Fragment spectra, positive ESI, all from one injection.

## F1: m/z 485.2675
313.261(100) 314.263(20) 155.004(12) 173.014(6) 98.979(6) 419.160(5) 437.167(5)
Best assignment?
Best ion formula, uncertain: C23H43NaO7P+. Another ion of the same compound would help confirm this. Confidence 0.66. tR 403 s.

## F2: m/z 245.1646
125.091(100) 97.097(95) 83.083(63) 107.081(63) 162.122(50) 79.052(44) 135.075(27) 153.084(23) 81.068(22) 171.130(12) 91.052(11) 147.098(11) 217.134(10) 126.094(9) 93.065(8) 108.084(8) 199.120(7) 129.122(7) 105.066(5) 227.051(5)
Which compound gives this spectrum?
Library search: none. Formula: undetermined. Mass differences fit C2H4 to 217.134. tR 377 s.

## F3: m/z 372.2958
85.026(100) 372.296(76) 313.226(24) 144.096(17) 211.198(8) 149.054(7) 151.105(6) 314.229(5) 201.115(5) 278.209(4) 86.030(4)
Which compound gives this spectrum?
Best ion formula, uncertain: C21H42NO2S+. The call may need more than this one scan. Some main peaks are unassigned, so the spectrum may be mixed. tR 383 s.

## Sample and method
Species: Homo sapiens
Instrument: maXis
Preparation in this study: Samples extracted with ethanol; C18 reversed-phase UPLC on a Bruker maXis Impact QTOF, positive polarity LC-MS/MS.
Method: C18 RP-UPLC maXis Impact positive mode
Material: feces
Clinical group: healthy late preterm infant
Tags: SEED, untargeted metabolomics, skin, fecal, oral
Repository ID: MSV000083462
